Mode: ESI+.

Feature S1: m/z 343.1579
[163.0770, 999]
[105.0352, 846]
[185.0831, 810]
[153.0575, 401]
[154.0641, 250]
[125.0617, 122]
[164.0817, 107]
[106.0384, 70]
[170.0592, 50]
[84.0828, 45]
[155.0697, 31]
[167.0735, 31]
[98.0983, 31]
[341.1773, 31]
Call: [M+H]+ of C20H22O5; probably Di(propylene glycol) dibenzoate, CC(COCC(C)OC(=O)c1ccccc1)OC(=O)c1ccccc1 or a near isomer. Eluted at 2.5 min.
Peaks: 185.0831 = C9H13O4+ | 163.0770 = C10H11O2+ | 125.0617 = C7H9O2+ | 105.0352 = C7H5O+
Possible structures for C20H22O5 [M+H]+ (probability): Di(propylene glycol) dibenzoate, CC(COCC(C)OC(=O)c1ccccc1)OC(=O)c1ccccc1 (0.41) | 2-(2-benzoyloxypropoxy)propyl benzoate, CC(COC(=O)c1ccccc1)OCC(C)OC(=O)c1ccccc1 (0.19) | 3-(3-benzoyloxypropoxy)propyl benzoate, O=C(OCCCOCCCOC(=O)c1ccccc1)c1ccccc1 (0.09) | 2-(1-benzoyloxypropan-2-yloxy)propyl benzoate, CC(COC(=O)c1ccccc1)OC(C)COC(=O)c1ccccc1 (0.07) | something else (0.24)

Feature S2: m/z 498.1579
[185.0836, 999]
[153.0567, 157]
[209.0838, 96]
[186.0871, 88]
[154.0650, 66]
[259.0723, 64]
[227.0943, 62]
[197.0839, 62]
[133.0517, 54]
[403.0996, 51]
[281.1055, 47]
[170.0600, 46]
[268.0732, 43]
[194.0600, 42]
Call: Ion formula probably C19H29N3NaO9S+. This ion alone may not settle the call. Eluted at 2.5 min.
Peaks: 185.0836 = C9H13O4+ | 153.0567 = C8H9O3+ | 133.0517 = C5H9O4+

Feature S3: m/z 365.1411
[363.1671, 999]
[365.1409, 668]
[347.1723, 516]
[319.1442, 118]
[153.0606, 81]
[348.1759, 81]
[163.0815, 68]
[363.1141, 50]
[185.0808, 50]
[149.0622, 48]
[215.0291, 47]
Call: Ion formula probably C20H22NaO5+. This ion alone may not settle the call. Some main peaks are unassigned, so the spectrum may be mixed. Eluted at 2.6 min.

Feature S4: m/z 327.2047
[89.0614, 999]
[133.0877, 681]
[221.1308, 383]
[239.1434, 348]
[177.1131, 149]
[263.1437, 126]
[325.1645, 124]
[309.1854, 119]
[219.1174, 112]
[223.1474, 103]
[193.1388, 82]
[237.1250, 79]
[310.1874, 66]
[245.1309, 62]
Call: Ion formula probably C15H27N4O4+. A better scan would help confirm this. Eluted at 2.6 min.
Peaks: 245.1309 = C14H17N2O2+ (loss of CH10N2O2) | 237.1250 = C12H17N2O3+ (loss of C3H10N2O) | 223.1474 = C12H19N2O2+ | 221.1308 = C12H17N2O2+

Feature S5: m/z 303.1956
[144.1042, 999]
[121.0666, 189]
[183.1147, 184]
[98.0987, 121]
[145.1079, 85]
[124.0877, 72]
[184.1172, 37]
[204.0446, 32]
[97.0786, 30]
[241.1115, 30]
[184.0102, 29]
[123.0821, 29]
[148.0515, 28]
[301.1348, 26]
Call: C14H27N2O5+; most likely C14H26N2O5 as [M+H]+. No structure assigned. A better scan would help confirm this. Eluted at 2.7 min.
Peaks: 183.1147 = C9H15N2O2+ | 144.1042 = C7H14NO2+ | 121.0666 = C8H9O+ | 98.0987 = C6H12N+

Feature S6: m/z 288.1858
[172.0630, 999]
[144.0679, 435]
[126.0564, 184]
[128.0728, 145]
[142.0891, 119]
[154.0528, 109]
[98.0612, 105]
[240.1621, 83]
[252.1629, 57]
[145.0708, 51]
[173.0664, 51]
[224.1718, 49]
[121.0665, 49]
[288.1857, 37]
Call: C14H26NO5+; most likely C14H25NO5 as [M+H]+. No structure assigned. Class: Carboxylic acids and derivatives. Eluted at 2.7 min.
Peaks: 252.1629 = C14H22NO3+ (loss of 2 H2O) | 240.1621 = C13H22NO3+ (loss of CH4O2) | 172.0630 = C7H10NO4+ | 144.0679 = C6H10NO3+ | 128.0728 = C6H10NO2+ | 126.0564 = C6H8NO2+ | 121.0665 = C8H9O+ | 98.0612 = C5H8NO+

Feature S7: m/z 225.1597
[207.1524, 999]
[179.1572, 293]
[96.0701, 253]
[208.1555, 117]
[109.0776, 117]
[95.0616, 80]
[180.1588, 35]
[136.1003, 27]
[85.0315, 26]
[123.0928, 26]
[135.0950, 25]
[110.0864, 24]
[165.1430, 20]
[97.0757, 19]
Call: C12H21N2O2+; most likely C12H20N2O2 as [M+H]+. No structure assigned. A better scan would help confirm this. Eluted at 2.8 min.
Peaks: 207.1524 = C12H19N2O+ (loss of H2O) | 179.1572 = C11H19N2+ (loss of CH2O2) | 109.0776 = C6H9N2+ | 95.0616 = C5H7N2+
Possible structures for C12H20N2O2 [M+H]+ (probability): 8-(1-methylimidazol-2-yl)octanoic acid, Cn1ccnc1CCCCCCCC(=O)O (0.11) | something else (0.89)

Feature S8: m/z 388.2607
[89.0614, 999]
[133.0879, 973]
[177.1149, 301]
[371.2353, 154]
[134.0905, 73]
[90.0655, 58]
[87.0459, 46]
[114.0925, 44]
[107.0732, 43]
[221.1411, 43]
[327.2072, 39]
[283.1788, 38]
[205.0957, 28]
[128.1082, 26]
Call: Ion formula probably C17H34N5O5+. The call may need more than this one scan. Eluted at 2.8 min.
Peaks: 114.0925 = C6H12NO+ | 87.0459 = C4H7O2+

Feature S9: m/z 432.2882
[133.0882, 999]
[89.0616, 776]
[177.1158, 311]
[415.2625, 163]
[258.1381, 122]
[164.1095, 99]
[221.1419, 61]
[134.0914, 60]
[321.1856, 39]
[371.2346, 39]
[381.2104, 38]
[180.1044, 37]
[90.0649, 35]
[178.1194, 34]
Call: Ion formula probably C24H38N3O4+. A better scan would help confirm this. Eluted at 3.0 min.
Peaks: 415.2625 = C24H35N2O4+ (loss of NH3) | 164.1095 = C10H14NO+

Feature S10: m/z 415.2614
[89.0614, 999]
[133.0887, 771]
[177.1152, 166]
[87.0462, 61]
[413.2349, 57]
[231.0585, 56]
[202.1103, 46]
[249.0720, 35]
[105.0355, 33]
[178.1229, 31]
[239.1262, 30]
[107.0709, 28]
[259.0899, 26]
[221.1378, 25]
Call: Ion formula probably C24H35N2O4+. This ion alone may not settle the call. Eluted at 3.0 min.
Peaks: 202.1103 = C9H16NO4+ | 87.0462 = C4H7O2+

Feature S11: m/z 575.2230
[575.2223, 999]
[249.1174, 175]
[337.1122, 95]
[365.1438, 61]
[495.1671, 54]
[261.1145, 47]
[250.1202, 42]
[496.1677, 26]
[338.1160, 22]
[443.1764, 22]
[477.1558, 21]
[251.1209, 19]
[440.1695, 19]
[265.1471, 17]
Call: Ion formula probably C31H36NaO9+. A better scan would help confirm this. Eluted at 3.3 min.
Peaks: 575.2223 = C31H36NaO9+ precursor | 443.1764 = C24H27O8+ | 365.1438 = C22H21O5+ | 337.1122 = C20H17O5+ | 265.1471 = C15H21O4+ | 261.1145 = C15H17O4+

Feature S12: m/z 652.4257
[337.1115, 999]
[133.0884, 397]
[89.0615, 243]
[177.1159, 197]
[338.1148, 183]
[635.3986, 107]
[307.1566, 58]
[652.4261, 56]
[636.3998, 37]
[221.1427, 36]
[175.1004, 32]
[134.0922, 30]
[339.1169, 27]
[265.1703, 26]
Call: Ion formula probably C32H62NO12+. The call may need more than this one scan. Eluted at 3.5 min.

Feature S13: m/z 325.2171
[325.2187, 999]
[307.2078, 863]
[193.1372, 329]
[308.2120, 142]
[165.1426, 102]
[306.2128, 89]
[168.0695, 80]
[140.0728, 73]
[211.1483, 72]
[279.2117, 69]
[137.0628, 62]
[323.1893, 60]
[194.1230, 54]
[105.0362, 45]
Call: Ion formula probably C22H29O2+. A better scan would help confirm this. Eluted at 3.6 min.
Peaks: 325.2187 = C22H29O2+ precursor | 307.2078 = C22H27O+ (loss of H2O) | 279.2117 = C21H27+ (loss of CH2O2) | 211.1483 = C16H19+
Possible structures (probability): megestrol, CC(=O)C1(O)CCC2C3C=C(C)C4=CC(=O)CCC4(C)C3CCC21C as [M+H-H2O]+ (0.10) | CCC12CCC3C4CCC(=O)C=C4C=CC3C1CCC21C=CCO1 as [M+H]+ (0.03) | CC1c2ccc(C(O)c3ccc(CO)cc3)cc2C(C)(C)C1(C)C as [M+H]+ (0.03) | something else (0.84)

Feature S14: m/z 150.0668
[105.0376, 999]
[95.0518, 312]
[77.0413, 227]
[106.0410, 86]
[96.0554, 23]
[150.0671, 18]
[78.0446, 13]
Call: C7H8N3O+; most likely C7H7N3O as [M+H]+. No structure assigned. Some main peaks are unassigned, so the spectrum may be mixed. Eluted at 3.7 min.

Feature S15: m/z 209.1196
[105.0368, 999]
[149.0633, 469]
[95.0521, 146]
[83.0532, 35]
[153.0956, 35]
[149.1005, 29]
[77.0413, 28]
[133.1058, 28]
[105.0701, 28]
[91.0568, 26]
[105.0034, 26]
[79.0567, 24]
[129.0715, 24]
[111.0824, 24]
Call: Ion formula probably C12H17O3+. A better scan would help confirm this. Some main peaks are unassigned, so the spectrum may be mixed. Eluted at 4.0 min.

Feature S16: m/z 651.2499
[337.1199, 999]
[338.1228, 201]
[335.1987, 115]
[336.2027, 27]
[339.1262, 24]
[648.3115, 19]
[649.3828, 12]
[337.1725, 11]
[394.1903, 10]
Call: Ion formula probably C34H36N4NaO8+. Eluted at 4.3 min.

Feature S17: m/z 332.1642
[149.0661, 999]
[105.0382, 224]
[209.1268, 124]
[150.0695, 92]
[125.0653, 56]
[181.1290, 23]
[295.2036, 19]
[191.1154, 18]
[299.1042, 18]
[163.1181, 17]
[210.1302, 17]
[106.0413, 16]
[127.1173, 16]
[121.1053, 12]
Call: Ion formula probably C16H27ClNO4+. A better scan would help confirm this. Some main peaks are unassigned, so the spectrum may be mixed. Eluted at 4.3 min.

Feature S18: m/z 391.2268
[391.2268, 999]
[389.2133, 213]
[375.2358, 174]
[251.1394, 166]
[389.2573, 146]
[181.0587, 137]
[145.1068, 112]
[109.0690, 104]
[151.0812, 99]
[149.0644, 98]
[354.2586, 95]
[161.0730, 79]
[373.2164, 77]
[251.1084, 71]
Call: Ion formula probably C20H33F2O5+. A better scan would help confirm this. Eluted at 4.3 min.

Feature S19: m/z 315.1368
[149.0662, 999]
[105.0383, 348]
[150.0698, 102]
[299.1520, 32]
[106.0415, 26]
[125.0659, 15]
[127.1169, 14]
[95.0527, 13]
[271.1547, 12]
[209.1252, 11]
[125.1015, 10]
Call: Ion formula probably C17H19N2O4+. A better scan would help confirm this. Some main peaks are unassigned, so the spectrum may be mixed. Eluted at 4.3 min.

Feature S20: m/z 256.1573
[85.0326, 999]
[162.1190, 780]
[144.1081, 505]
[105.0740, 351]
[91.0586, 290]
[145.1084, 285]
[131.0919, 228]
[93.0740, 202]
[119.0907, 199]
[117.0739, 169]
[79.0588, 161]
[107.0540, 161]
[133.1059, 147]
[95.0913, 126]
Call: Ion formula probably C13H22NO4+. A better scan would help confirm this. Some main peaks are unassigned, so the spectrum may be mixed. Eluted at 4.4 min.

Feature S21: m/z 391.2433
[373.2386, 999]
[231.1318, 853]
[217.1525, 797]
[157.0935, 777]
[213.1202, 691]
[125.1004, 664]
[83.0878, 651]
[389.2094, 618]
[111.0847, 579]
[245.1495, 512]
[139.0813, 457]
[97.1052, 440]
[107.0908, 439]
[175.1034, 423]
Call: Ion formula probably C21H36NaO5+. This ion alone may not settle the call. Some main peaks are unassigned, so the spectrum may be mixed. Eluted at 4.4 min.

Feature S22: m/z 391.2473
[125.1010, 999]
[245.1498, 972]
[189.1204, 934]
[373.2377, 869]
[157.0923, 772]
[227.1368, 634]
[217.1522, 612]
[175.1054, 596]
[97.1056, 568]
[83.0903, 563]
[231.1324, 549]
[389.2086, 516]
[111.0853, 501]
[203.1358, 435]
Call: Ion formula probably C21H36NaO5+. This ion alone may not settle the call. Some main peaks are unassigned, so the spectrum may be mixed. Eluted at 4.5 min.

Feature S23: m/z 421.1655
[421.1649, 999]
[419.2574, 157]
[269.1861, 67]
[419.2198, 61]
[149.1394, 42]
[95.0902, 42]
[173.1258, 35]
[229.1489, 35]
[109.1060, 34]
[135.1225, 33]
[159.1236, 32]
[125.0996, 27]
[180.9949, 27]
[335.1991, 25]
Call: Ion formula probably C23H26NaO6+. This ion alone may not settle the call. Eluted at 4.5 min.

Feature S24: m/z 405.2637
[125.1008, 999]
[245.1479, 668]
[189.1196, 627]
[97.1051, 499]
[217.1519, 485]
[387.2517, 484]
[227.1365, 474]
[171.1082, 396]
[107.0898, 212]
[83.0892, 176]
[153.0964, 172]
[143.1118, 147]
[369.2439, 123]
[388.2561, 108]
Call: Ion formula probably C24H37O5+. A better scan would help confirm this. Some main peaks are unassigned, so the spectrum may be mixed. Eluted at 4.7 min.

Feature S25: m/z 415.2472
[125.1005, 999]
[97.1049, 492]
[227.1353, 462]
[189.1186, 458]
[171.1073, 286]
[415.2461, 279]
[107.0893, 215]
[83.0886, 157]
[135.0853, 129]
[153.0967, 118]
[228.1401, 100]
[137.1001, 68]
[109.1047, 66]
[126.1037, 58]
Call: Ion formula probably C23H36NaO5+. This ion alone may not settle the call. Some main peaks are unassigned, so the spectrum may be mixed. Eluted at 4.9 min.

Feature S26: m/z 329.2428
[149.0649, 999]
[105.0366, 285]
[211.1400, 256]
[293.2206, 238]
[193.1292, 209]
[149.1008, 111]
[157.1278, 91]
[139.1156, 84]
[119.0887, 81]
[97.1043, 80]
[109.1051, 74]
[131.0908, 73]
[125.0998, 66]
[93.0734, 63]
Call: Ion formula probably C17H33N2O4+. The call may need more than this one scan. Some main peaks are unassigned, so the spectrum may be mixed. Eluted at 5.0 min.

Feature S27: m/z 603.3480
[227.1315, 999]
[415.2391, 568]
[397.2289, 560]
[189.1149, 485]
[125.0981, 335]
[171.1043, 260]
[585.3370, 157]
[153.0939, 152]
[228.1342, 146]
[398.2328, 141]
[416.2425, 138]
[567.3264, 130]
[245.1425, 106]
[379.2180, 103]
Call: Ion formula probably C30H51O12+. Eluted at 5.9 min.
Peaks: 415.2391 = C21H35O8+ | 245.1425 = C12H21O5+ | 227.1315 = C12H19O4+ | 189.1149 = C9H17O4+ | 171.1043 = C9H15O3+ | 125.0981 = C8H13O+

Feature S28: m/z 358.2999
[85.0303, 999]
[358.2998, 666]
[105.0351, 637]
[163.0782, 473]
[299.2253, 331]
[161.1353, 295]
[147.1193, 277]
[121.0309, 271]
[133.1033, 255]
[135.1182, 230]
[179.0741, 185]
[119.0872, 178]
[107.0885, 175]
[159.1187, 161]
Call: Ion formula probably C20H40NO4+. A better scan would help confirm this. Eluted at 5.9 min.
Peaks: 358.2998 = C20H40NO4+ precursor | 299.2253 = C17H31O4+ (loss of C3H9N) | 159.1187 = C12H15+ | 147.1193 = C11H15+ | 135.1182 = C10H15+ | 133.1033 = C10H13+ | 121.0309 = C7H5O2+ | 119.0872 = C9H11+ | 105.0351 = C7H5O+ | 85.0303 = C4H5O2+

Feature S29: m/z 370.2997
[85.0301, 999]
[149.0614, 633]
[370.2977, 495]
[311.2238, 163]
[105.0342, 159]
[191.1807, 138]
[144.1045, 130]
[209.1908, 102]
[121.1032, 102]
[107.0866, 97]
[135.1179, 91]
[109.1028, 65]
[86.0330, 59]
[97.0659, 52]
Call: Tentatively the lipid CAR 14:1 (C21H40NO4, [M]+). Eluted at 6.1 min.
Peaks: 370.2977 = C21H40NO4+ precursor | 311.2238 = C18H31O4+ (loss of C3H9N) | 209.1908 = C14H25O+ | 191.1807 = C14H23+ | 149.0614 = C9H9O2+ | 144.1045 = C7H14NO2+ | 135.1179 = C10H15+ | 121.1032 = C9H13+ | 109.1028 = C8H13+ | 107.0866 = C8H11+ | 105.0342 = C7H5O+ | 97.0659 = C6H9O+ | 85.0301 = C4H5O2+

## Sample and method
Organism: Homo sapiens
Mass spectrometer: maXis
Preparation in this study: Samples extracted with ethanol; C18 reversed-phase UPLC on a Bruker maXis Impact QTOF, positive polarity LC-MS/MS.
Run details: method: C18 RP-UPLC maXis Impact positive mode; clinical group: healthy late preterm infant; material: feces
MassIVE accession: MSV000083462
